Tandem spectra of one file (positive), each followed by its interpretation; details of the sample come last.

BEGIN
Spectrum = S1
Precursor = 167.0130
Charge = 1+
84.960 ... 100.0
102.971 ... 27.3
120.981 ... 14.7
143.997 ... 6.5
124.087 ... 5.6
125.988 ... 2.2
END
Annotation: Reads as inorganic or metal-containing ion. Eluted at 4.6 min.

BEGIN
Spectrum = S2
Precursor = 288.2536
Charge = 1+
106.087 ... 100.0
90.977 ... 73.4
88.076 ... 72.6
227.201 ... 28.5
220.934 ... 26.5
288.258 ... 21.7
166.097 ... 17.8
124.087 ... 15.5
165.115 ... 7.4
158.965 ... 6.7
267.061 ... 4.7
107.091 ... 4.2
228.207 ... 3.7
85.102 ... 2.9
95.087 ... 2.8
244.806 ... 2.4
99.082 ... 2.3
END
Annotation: Likely Lauryl diethanolamide, CCCCCCCCCCCC(=O)N(CCO)CCO or a close isomer (C16H33NO3, [M+H]+). Class: Fatty Acyls. Eluted at 4.7 min.
Peak formulas, by exact mass: 288.258 = precursor | 227.201 = C14H27O2+ | 106.087 = C4H12NO2+ | 88.076 = C4H10NO+
Chance of each structure for C16H33NO3 [M+H]+: Lauryl diethanolamide, CCCCCCCCCCCC(=O)N(CCO)CCO, p=0.46 | none of these, p=0.54

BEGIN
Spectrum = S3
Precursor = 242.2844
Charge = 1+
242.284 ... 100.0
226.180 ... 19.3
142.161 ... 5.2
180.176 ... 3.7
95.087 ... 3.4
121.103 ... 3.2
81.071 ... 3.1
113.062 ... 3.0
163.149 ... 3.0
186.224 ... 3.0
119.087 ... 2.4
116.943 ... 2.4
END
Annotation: Ion formula probably C16H36N+. A better scan would help confirm this. Eluted at 4.7 min.

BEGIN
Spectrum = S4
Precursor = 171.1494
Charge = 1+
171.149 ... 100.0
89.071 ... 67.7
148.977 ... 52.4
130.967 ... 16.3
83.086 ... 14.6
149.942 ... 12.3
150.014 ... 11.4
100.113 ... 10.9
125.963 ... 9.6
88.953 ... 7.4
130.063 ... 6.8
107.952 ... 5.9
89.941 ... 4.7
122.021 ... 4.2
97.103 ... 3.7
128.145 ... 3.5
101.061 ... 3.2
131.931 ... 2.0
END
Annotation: Likely formula C9H18N2O ([M+H]+, ion C9H19N2O+). Eluted at 4.7 min.

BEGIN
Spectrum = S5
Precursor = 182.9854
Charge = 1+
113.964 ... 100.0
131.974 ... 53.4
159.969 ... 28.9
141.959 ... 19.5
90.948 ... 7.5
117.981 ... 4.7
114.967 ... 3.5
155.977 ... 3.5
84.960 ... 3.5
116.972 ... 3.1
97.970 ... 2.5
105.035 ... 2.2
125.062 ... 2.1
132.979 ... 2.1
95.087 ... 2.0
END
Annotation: Reads as inorganic or metal-containing ion. Eluted at 4.7 min.

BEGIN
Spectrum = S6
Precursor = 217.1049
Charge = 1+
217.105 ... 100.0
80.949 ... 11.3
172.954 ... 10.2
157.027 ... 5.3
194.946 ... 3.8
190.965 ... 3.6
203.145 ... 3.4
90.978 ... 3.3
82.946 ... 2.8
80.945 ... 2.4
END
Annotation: Reads as inorganic or metal-containing ion. Eluted at 4.7 min.

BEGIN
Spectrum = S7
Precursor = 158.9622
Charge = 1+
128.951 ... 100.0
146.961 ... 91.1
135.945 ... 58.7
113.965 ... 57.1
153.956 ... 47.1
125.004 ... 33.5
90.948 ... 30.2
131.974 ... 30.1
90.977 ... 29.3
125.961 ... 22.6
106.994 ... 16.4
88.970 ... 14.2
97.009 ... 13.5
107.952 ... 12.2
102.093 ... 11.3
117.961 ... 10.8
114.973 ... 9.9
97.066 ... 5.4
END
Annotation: Reads as inorganic or metal-containing ion. Eluted at 4.7 min.

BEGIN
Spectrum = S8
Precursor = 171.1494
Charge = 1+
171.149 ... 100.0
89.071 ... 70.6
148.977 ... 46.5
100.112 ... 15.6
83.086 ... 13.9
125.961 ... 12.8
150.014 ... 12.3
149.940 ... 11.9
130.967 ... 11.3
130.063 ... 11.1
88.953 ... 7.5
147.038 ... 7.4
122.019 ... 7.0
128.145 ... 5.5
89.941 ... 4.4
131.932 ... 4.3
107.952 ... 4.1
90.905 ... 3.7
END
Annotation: Likely formula C9H18N2O ([M+H]+, ion C9H19N2O+). Eluted at 4.8 min.

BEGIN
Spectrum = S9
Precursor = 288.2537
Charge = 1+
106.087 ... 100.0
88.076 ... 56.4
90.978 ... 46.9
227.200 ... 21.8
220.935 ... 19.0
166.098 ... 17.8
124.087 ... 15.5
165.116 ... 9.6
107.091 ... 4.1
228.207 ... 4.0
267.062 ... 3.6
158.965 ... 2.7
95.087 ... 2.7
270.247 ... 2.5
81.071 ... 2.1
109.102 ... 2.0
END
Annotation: [M+H]+ of C16H33NO3; a weak lead is Lauryl diethanolamide, CCCCCCCCCCCC(=O)N(CCO)CCO or something close to it. A better scan would help confirm this. Eluted at 4.8 min.
Peak formulas, by exact mass: 106.087 = C4H12NO2+ | 88.076 = C4H10NO+
Chance of each structure for C16H33NO3 [M+H]+: Lauryl diethanolamide, CCCCCCCCCCCC(=O)N(CCO)CCO, p=0.63 | none of these, p=0.37

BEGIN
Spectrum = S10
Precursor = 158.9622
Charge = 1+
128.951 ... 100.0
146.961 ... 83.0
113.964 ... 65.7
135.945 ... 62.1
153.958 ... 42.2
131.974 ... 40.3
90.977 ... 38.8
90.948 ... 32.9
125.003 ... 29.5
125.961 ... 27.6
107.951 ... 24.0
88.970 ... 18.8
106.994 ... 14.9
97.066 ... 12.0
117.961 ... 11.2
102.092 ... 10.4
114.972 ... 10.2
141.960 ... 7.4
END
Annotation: Reads as inorganic or metal-containing ion. Eluted at 4.8 min.

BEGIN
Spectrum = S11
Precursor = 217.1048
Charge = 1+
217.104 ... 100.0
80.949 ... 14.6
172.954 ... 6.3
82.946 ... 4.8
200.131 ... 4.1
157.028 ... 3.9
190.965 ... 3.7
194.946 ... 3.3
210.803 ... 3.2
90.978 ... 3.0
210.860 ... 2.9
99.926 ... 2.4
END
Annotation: Reads as inorganic or metal-containing ion. Eluted at 4.8 min.

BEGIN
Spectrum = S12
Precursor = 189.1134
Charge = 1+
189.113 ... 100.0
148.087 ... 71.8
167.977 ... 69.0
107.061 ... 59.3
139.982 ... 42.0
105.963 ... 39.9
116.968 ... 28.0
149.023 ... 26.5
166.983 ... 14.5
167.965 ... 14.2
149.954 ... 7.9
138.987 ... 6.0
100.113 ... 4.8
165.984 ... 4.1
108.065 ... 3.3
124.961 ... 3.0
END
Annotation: Ion formula probably C10H13N4+. The call may need more than this one scan. Much of the strong signal is not assigned to this ion. Eluted at 4.8 min.

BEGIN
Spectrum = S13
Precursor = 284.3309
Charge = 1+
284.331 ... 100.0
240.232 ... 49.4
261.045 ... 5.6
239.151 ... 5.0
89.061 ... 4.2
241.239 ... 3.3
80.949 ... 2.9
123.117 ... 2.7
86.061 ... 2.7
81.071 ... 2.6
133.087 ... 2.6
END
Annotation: Ion formula probably C19H42N+. A better scan would help confirm this. Eluted at 4.8 min.

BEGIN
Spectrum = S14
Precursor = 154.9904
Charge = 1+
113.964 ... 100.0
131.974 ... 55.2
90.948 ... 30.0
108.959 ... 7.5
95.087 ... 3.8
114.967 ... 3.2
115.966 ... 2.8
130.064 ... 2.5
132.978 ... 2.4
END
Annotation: Reads as inorganic or metal-containing ion. Eluted at 4.8 min.

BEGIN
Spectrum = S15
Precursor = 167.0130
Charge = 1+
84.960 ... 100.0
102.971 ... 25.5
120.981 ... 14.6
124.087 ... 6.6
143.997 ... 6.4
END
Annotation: Reads as inorganic or metal-containing ion. Eluted at 4.8 min.

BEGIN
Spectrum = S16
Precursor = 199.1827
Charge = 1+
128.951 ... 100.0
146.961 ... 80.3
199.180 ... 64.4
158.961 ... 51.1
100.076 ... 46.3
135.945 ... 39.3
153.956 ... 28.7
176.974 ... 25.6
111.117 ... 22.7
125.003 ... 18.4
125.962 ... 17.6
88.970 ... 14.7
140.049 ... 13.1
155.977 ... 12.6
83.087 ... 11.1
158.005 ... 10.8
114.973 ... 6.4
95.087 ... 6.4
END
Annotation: Fragments with one fitting formula: 111.117 C8H15+, 100.076 C5H10NO+. Eluted at 4.9 min.

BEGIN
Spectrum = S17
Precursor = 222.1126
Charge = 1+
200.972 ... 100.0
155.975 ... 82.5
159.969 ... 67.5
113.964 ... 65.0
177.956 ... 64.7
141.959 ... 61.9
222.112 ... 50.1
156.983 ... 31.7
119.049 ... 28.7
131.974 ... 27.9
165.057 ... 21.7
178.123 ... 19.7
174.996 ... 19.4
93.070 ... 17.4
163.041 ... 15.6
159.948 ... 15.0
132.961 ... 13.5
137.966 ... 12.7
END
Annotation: Ion formula probably C12H16NO3+. The call may need more than this one scan. Much of the strong signal is not assigned to this ion. Eluted at 4.9 min.

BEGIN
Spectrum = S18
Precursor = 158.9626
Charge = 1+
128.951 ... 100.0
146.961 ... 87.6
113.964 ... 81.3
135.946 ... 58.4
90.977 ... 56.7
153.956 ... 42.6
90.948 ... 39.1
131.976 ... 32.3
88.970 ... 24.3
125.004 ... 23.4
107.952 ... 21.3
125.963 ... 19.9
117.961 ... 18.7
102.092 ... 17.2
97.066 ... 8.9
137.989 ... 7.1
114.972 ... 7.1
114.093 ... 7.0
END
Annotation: Reads as inorganic or metal-containing ion. Eluted at 4.9 min.

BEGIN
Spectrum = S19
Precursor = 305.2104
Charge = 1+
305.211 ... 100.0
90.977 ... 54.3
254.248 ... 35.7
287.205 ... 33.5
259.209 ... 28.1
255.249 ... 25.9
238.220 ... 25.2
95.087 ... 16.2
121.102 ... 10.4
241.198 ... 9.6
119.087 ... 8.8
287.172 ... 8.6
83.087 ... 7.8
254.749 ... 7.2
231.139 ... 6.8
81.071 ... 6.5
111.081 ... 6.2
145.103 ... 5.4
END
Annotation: Ion formula C19H29O3+; adduct and structure open. A better scan would help confirm this. Eluted at 4.9 min.

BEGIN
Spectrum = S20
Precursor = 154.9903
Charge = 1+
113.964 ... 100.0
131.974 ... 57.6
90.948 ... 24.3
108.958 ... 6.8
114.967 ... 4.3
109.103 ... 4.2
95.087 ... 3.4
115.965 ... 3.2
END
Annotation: Reads as inorganic or metal-containing ion. Eluted at 4.9 min.

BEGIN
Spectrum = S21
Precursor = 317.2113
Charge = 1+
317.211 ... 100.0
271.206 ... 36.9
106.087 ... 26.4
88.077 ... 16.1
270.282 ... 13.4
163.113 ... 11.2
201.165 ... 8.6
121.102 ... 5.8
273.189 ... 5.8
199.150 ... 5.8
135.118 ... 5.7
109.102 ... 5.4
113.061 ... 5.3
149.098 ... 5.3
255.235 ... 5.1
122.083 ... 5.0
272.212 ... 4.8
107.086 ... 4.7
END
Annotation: Likely formula C20H28O3 ([M+H]+, ion C20H29O3+). Eluted at 5.0 min.

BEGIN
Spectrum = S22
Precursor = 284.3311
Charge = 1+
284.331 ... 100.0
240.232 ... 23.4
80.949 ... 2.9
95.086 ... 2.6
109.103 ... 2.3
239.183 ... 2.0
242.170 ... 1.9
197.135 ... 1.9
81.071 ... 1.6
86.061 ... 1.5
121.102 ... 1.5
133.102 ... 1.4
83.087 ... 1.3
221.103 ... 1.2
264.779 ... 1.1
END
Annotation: Ion formula probably C19H42N+. The call may need more than this one scan. Eluted at 5.0 min.

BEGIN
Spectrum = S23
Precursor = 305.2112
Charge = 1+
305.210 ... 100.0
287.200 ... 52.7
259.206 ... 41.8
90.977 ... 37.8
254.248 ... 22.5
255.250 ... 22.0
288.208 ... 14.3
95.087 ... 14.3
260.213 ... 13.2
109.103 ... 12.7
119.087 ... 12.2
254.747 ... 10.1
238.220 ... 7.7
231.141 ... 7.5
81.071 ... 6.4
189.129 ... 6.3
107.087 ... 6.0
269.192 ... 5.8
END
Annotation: Precursor loses 2 H2O to 269.192, CH2O2 to 259.206. Eluted at 5.0 min.

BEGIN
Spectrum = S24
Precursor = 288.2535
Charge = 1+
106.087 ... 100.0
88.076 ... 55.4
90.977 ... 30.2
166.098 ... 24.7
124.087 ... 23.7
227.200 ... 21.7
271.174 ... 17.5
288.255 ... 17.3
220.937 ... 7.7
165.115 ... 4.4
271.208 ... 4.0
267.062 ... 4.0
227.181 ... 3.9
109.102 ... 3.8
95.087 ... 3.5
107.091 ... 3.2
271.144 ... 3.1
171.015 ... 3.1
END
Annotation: [M+H]+ of C16H33NO3; a weak lead is Lauryl diethanolamide, CCCCCCCCCCCC(=O)N(CCO)CCO or something close to it. Class: Fatty Acyls. Eluted at 5.0 min.
Peak formulas, by exact mass: 288.255 = precursor | 227.200 = C14H27O2+ | 106.087 = C4H12NO2+ | 88.076 = C4H10NO+
Chance of each structure for C16H33NO3 [M+H]+: Lauryl diethanolamide, CCCCCCCCCCCC(=O)N(CCO)CCO, p=0.57 | none of these, p=0.43

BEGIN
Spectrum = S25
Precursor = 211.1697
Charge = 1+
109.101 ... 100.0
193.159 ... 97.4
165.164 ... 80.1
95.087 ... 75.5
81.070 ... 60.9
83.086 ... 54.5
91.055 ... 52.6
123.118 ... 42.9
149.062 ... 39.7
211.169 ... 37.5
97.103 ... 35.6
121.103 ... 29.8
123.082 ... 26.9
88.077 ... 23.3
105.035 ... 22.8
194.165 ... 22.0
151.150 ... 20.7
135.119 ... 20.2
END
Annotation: Ion formula C13H23O2+; adduct and structure open. A better scan would help confirm this. Eluted at 5.0 min.
Peak formulas, by exact mass: 211.169 = precursor | 193.159 = C13H21O+ | 165.164 = C12H21+ | 109.101 = C8H13+ | 91.055 = C7H7+ | 83.086 = C6H11+ | 81.070 = C6H9+

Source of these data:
Source: Homo sapiens
Acquired on: Q Exactive
Preparation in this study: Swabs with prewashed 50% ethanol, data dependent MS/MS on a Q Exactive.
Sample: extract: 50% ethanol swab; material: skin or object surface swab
Project: MS Group 4 Person 4.1 through 4.4
Repository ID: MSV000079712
